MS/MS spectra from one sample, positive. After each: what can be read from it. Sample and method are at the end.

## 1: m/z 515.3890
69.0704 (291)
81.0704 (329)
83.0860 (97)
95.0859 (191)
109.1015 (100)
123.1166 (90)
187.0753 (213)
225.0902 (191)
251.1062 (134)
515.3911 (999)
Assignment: Small ions: 95.0859 C7H11+, 81.0704 C6H9+, 69.0704 C5H9+. No confident formula. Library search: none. Elutes at 418 s.

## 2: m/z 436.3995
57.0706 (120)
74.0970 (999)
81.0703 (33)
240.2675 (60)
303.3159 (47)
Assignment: Composition C24H54NO5+; not identified further. This scan alone may not settle the call. (p = 0.91). Elutes at 412 s.

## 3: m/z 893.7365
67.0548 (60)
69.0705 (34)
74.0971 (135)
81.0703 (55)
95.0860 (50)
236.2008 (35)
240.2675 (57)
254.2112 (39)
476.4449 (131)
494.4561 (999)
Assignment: Small ions: 81.0703 C6H9+, 67.0548 C5H7+. No confident formula. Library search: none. Elutes at 428 s.

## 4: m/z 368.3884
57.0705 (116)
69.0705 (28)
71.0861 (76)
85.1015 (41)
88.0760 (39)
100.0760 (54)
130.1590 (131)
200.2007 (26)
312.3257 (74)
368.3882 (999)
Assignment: Losses from the precursor: C4H8 to 312.3257. Likely formula C24H49NO ([M+H]+, ion C24H50NO+). Likely class: Fatty Acyls. This scan alone may not settle the call. (p = 0.92). Elutes at 415 s.
Possible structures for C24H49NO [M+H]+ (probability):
2-ethyl-N,N-bis(2-ethylhexyl)hexanamide, CCCCC(CC)CN(CC(CC)CCCC)C(=O)C(CC)CCCC 14%
2-ethyl-N,N-dioctylhexanamide, CCCCCCCCN(CCCCCCCC)C(=O)C(CC)CCCC 10%
not listed 76%

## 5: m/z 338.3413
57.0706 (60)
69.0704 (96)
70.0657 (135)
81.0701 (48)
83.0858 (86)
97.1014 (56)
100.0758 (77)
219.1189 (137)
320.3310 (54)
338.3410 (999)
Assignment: Losses from the precursor: H2O to 320.3310. Main product ions: 100.0758 C5H10NO+, 83.0858 C6H11+, 70.0657 C4H8N+, 69.0704 C5H9+. Likely formula C22H43NO ([M+H]+, ion C22H44NO+). (p = 0.72). Elutes at 419 s.

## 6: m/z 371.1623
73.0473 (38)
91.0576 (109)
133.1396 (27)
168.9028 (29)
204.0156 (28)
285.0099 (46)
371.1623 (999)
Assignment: Likely metal adduct ion. (p = 0.88). Elutes at 450 s.

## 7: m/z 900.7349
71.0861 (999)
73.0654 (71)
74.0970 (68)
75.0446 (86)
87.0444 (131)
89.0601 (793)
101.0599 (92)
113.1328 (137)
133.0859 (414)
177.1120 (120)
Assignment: Small ions: 133.0859 C6H13O3+, 89.0601 C4H9O2+, 71.0861 C5H11+. Possible markers: 133.0859 (polyethylene glycol unit), 89.0601 (polyethylene glycol unit). No confident formula. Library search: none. Elutes at 405 s.

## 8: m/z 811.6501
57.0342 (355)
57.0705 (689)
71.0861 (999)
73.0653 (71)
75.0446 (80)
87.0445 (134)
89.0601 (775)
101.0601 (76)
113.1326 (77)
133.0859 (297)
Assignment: Fragments: 113.1326 C8H17+, 87.0445 C4H7O2+, 75.0446 C3H7O2+, 71.0861 C5H11+, 57.0705 C4H9+, 57.0342 C3H5O+. Tentative composition C44H91O12+. (p = 0.71). Elutes at 407 s.

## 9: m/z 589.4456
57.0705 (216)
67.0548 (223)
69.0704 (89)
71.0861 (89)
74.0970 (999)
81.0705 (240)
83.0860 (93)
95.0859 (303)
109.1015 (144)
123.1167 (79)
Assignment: Fragments: 95.0859 C7H11+, 81.0705 C6H9+, 67.0548 C5H7+. Tentative composition C36H61O6+. (p = 0.59). Elutes at 414 s.

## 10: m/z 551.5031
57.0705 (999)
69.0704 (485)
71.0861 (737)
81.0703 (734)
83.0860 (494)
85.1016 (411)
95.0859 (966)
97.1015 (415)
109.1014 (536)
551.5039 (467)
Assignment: Peaks explained: 95.0859 C7H11+, 71.0861 C5H11+, 57.0705 C4H9+. Tentative composition C35H67O4+. Elutes at 427 s.

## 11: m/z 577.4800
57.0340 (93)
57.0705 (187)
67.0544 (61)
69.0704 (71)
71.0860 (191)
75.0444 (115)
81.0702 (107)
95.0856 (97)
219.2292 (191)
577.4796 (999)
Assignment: Small ions: 81.0702 C6H9+, 75.0444 C3H7O2+, 71.0860 C5H11+. No confident formula. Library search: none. Elutes at 408 s.

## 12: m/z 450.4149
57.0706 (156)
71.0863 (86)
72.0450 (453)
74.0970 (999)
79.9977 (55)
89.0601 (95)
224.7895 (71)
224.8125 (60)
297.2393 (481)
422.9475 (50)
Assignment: Small ions: 89.0601 C4H9O2+, 74.0970 C4H12N+, 72.0450 C3H6NO+. No confident formula. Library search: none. Elutes at 412 s.

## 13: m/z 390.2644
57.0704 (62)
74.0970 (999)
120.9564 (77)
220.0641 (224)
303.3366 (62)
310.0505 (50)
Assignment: Small ions: 74.0970 C4H12N+, 57.0704 C4H9+. Formula candidates: C23H36NO4+ 0.37. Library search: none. Elutes at 445 s.

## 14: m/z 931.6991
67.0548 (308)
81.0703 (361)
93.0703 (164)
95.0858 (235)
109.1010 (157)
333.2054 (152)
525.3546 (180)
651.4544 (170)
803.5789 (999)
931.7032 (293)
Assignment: Small ions: 95.0858 C7H11+, 81.0703 C6H9+, 67.0548 C5H7+. No confident formula. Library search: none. Elutes at 428 s.

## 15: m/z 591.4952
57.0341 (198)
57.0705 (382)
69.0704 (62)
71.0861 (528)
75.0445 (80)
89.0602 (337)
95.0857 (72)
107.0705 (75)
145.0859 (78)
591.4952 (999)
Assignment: Likely formula C35H68O5 ([M+Na]+, ion C35H68NaO5+). Likely class: Glycerolipids. (p = 0.93). Elutes at 428 s.

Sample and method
Source: Streptomyces sp.
MS platform: Q Exactive HF
Data set: Tuebingen Natural Product discover Class
MassIVE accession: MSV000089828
